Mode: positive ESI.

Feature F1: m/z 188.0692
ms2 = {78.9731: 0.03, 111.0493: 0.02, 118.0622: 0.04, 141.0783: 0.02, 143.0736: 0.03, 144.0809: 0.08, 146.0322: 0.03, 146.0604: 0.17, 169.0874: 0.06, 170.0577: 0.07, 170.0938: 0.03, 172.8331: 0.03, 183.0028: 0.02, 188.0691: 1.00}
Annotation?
The ion is C11H10NO2+. RT 1.1 min.

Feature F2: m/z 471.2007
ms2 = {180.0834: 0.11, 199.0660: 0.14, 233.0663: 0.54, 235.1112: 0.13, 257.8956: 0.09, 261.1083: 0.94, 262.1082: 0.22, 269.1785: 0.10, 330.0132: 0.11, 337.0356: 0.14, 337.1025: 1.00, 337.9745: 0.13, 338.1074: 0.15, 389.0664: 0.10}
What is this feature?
Ion C24H32NaO8+, likely [M+Na]+ of C24H32O8; structure open. A better scan would help confirm this. RT 1.1 min.
Annotated peaks: 233.0663: C9H13O7+ | 261.1083: C13H18NaO4+ | 337.1025: C18H18NaO5+

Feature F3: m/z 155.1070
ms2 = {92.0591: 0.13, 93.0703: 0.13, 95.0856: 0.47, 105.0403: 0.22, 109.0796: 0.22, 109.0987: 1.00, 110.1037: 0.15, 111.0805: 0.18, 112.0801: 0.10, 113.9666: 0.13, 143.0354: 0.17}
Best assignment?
Ion formula probably C9H15O2+. RT 1.2 min.

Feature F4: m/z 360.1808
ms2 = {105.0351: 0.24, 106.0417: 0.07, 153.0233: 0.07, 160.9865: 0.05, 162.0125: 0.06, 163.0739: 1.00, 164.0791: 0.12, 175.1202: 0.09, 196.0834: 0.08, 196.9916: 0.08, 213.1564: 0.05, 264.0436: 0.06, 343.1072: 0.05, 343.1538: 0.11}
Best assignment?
Ion formula probably C20H26NO5+. RT 1.6 min.
Annotated peaks: 105.0351: C7H5O+ | 163.0739: C10H11O2+ | 343.1538: C20H23O5+ (loss of NH3)

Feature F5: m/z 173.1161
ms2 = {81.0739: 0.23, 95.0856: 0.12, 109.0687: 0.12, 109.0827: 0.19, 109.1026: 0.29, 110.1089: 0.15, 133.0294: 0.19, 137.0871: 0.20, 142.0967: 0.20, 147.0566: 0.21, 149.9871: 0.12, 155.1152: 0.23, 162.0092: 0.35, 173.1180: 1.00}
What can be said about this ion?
Ion formula probably C9H17O3+. This ion alone may not settle the call. RT 1.8 min.

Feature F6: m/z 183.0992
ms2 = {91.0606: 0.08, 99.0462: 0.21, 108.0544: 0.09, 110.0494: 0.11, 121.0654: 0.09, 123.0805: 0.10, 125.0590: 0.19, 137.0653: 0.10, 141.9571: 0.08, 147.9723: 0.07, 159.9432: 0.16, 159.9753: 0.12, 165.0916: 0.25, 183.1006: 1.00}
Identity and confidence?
The ion is C10H15O3+. A better scan would help confirm this. RT 1.9 min.

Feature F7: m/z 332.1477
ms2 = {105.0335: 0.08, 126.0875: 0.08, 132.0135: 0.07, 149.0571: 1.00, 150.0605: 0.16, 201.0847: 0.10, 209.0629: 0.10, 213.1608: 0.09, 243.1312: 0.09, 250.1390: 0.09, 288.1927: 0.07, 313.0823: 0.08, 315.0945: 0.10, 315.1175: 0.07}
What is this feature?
Ion formula probably C18H22NO5+. A better scan would help confirm this. Much of the strong signal is not assigned to this ion. RT 1.5 min.

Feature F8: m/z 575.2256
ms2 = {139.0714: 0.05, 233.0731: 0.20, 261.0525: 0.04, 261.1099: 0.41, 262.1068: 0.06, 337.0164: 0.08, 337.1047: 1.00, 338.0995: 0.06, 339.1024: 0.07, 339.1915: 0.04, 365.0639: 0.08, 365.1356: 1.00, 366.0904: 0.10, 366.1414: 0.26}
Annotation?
Ion C31H36NaO9+, likely [M+Na]+ of C31H36O9; structure open. A better scan would help confirm this. RT 1.1 min.
Annotated peaks: 139.0714: C6H12NaO2+ | 339.1915: C20H28NaO3+

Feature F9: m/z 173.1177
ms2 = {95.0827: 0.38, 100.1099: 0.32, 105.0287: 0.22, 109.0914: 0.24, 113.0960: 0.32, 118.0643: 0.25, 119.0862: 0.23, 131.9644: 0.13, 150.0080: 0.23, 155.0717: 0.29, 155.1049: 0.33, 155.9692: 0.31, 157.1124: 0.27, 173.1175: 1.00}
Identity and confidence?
Ion formula probably C9H17O3+. A better scan would help confirm this. RT 1.1 min.

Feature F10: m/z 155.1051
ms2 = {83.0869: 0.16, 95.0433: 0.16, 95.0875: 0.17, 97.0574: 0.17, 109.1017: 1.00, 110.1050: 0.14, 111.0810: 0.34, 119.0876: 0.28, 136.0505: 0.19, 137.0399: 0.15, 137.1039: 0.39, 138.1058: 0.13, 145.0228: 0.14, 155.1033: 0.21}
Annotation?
Ion formula probably C9H15O2+. RT 1.1 min.

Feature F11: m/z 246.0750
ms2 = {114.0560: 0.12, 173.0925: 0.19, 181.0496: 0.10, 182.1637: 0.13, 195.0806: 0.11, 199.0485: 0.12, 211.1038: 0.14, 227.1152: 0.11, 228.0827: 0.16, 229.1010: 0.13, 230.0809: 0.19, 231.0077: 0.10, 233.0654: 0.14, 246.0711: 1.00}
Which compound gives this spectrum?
Ion formula probably C11H13NNaO4+. This ion alone may not settle the call. RT 1.7 min.

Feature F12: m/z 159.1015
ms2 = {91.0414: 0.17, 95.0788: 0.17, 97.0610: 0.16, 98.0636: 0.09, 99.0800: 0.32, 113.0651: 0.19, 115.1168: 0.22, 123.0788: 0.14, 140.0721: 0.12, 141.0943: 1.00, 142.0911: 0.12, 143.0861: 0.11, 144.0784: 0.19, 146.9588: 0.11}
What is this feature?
Ion C8H15O3+, likely [M+H]+ of C8H14O3; structure open. RT 1.7 min.

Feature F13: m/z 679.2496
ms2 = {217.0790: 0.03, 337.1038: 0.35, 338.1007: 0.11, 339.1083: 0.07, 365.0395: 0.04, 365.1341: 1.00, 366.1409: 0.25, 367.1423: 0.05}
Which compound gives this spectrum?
Ion formula probably C35H35N8O5S+. A better scan would help confirm this. RT 1.6 min.
Ranked candidates for C35H34N8O5S [M+H]+: 0.17 [C-]#[N+]C(=Cc1cc2c(s1)-c1ccc(N(C)CCOC(=O)NCc3ccc(COc4nc(N)nc5nc[nH]c45)cc3)cc1C2(C)C)C(=O)OC | 0.08 COC(=O)C(C#N)=Cc1cc2c(s1)-c1ccc(N(C)CCOC(=O)NCc3ccc(COc4nc(N)nc5nc[nH]c45)cc3)cc1C2(C)C | 0.75 not listed

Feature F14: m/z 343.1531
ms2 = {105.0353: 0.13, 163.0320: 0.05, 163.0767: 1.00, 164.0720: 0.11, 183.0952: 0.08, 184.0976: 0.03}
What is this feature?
[M+H]+ of C20H22O5; best candidate, uncertain: Di(propylene glycol) dibenzoate, CC(COCC(C)OC(=O)c1ccccc1)OC(=O)c1ccccc1. Likely class: Benzene and substituted derivatives. A better scan would help confirm this. RT 1.5 min.
Ranked candidates for C20H22O5 [M+H]+: 0.54 Di(propylene glycol) dibenzoate, CC(COCC(C)OC(=O)c1ccccc1)OC(=O)c1ccccc1 | 0.18 2-(2-benzoyloxypropoxy)propyl benzoate, CC(COC(=O)c1ccccc1)OCC(C)OC(=O)c1ccccc1 | 0.06 3-(3-benzoyloxypropoxy)propyl benzoate, O=C(OCCCOCCCOC(=O)c1ccccc1)c1ccccc1 | 0.06 2-(1-benzoyloxypropan-2-yloxy)propyl benzoate, CC(COC(=O)c1ccccc1)OC(C)COC(=O)c1ccccc1 | 0.16 not listed
Annotated peaks: 105.0353: C7H5O+ | 163.0767: C10H11O2+

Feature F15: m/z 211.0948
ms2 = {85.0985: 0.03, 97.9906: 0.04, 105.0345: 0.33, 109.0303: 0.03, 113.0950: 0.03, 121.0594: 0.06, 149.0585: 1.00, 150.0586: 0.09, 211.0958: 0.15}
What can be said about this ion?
[M+H]+ of C11H14O4, probably 2-(2-Hydroxyethoxy)ethyl benzoate, O=C(OCCOCCO)c1ccccc1. Likely class: Benzene and substituted derivatives. A better scan would help confirm this. RT 1.3 min.
Ranked candidates for C11H14O4 [M+H]+: 0.76 2-(2-Hydroxyethoxy)ethyl benzoate, O=C(OCCOCCO)c1ccccc1 | 0.24 not listed
Annotated peaks: 105.0345: C7H5O+ benzoyl | 149.0585: C9H9O2+ (piece *CCOC(=O)c1ccccc1) | 211.0958: C11H15O4+ precursor

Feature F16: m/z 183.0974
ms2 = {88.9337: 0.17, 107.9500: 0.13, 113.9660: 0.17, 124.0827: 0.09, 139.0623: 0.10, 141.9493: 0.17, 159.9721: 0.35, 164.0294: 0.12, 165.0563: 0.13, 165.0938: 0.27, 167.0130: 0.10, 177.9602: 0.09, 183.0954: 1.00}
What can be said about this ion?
Likely inorganic or metal-containing ion. A better scan would help confirm this. RT 1.3 min.

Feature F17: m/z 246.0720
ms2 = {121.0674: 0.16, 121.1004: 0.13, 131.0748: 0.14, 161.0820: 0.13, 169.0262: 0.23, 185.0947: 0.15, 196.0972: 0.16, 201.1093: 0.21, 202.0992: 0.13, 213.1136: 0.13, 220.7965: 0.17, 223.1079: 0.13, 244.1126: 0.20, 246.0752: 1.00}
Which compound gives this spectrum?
Ion formula probably C11H13NNaO4+. This ion alone may not settle the call. RT 1.9 min.

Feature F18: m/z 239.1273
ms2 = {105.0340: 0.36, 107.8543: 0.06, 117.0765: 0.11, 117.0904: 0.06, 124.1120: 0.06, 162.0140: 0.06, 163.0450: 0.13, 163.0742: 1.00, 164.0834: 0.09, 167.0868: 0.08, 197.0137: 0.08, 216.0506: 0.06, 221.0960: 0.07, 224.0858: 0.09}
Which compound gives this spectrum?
Ion C13H19O4+, likely [M+H]+ of C13H18O4; structure open. Likely class: Benzene and substituted derivatives. A better scan would help confirm this. RT 1.2 min.
Ranked candidates for C13H18O4 [M+H]+: 0.14 3-(3-hydroxypropoxy)propyl benzoate, O=C(OCCCOCCCO)c1ccccc1 | 0.07 1-(2-hydroxypropoxy)propan-2-yl benzoate, CC(O)COCC(C)OC(=O)c1ccccc1 | 0.05 1-(1-hydroxypropan-2-yloxy)propan-2-yl benzoate, CC(CO)OCC(C)OC(=O)c1ccccc1 | 0.05 2-(2-hydroxypropoxy)propyl benzoate, CC(O)COC(C)COC(=O)c1ccccc1 | 0.69 not listed
Annotated peaks: 105.0340: C7H5O+ | 117.0904: C6H13O2+ | 163.0742: C10H11O2+ (loss of C3H8O2) | 167.0868: C13H11+ (loss of H8O4)

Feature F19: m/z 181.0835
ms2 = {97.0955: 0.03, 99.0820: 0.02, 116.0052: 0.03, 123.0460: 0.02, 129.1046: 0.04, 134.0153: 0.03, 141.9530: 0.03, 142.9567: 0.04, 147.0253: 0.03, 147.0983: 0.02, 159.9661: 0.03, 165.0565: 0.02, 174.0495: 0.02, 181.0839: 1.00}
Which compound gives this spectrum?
Ion formula probably C10H13O3+. A better scan would help confirm this. RT 1.7 min.

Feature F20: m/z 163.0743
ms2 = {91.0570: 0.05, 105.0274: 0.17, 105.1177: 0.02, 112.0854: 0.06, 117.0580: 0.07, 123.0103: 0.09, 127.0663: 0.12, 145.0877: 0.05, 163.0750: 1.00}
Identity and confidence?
Ion formula probably C10H11O2+. A better scan would help confirm this. RT 1.9 min.

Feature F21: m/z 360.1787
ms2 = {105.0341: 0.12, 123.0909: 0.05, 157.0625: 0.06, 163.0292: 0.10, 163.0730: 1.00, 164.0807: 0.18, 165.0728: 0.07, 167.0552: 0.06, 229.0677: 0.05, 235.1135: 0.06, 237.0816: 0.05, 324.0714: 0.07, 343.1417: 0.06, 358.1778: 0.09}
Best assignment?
The ion is C20H26NO5+. A better scan would help confirm this. Much of the strong signal is not assigned to this ion. RT 1.1 min.

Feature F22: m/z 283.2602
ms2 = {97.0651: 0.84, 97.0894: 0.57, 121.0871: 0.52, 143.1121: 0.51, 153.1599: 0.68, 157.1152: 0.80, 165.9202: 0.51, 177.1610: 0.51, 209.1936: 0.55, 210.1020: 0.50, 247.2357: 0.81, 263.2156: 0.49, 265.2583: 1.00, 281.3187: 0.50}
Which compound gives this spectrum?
Ion formula probably C18H35O2+. A better scan would help confirm this. Much of the strong signal is not assigned to this ion. RT 1.6 min.

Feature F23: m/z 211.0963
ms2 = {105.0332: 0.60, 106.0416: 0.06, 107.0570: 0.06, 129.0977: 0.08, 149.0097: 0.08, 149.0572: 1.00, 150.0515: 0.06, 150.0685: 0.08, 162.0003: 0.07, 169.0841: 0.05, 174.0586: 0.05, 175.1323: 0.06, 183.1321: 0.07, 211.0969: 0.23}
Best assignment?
The ion is C11H15O4+. A better scan would help confirm this. Much of the strong signal is not assigned to this ion. RT 1.8 min.

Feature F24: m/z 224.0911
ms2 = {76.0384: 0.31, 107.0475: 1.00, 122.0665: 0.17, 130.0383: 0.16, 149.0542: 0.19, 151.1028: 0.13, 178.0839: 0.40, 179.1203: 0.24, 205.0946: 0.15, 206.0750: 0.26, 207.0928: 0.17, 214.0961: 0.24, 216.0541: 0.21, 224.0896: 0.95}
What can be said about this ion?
Ion C11H14NO4+, likely [M+H]+ of C11H13NO4; structure open. RT 1.7 min.

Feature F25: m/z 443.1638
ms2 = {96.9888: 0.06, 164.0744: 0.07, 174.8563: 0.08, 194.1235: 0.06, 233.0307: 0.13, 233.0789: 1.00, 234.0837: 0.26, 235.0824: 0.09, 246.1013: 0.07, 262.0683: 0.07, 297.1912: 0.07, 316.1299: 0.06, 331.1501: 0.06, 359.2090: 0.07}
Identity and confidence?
Ion formula probably C22H28NaO8+. A better scan would help confirm this. RT 1.8 min.
Annotated peaks: 96.9888: C2H2NaO3+ | 233.0307: C8H9O8+ | 331.1501: C17H24NaO5+

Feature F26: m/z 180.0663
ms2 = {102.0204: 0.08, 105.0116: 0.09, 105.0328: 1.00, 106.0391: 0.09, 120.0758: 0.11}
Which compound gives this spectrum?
Ion formula probably C9H10NO3+. RT 1.9 min.
Annotated peaks: 102.0204: C3H4NO3+ (loss of C6H6) | 105.0328: C7H5O+ (loss of C2H5NO2)

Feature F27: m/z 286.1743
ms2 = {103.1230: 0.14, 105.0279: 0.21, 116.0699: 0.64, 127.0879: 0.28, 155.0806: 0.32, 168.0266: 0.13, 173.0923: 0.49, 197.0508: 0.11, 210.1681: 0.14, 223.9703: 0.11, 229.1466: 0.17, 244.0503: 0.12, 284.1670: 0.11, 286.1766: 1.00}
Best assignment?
Ion formula probably C13H24N3O4+. RT 1.8 min.

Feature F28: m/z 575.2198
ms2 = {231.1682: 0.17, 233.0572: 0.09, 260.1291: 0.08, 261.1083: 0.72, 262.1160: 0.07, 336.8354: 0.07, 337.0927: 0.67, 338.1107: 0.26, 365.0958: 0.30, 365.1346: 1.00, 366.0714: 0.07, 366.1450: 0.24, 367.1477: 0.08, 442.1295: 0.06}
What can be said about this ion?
Ion C31H36NaO9+, likely [M+Na]+ of C31H36O9; structure open. A better scan would help confirm this. RT 1.6 min.
Annotated peaks: 261.1083: C13H18NaO4+ | 365.0958: C19H18NaO6+

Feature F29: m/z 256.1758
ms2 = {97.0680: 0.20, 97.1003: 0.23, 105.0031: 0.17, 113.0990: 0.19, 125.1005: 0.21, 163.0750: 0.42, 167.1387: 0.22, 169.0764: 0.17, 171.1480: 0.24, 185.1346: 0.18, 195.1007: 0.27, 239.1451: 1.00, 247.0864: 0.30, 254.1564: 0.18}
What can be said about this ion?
Ion formula probably C10H26NO6+. A better scan would help confirm this. Much of the strong signal is not assigned to this ion. RT 1.8 min.

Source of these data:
Source: Homo sapiens
Acquired on: maXis
Material: skin swab
Extract: 80% methanol
Clinical group: deceased
Treatment: decomposition of donor body outdoors
Method: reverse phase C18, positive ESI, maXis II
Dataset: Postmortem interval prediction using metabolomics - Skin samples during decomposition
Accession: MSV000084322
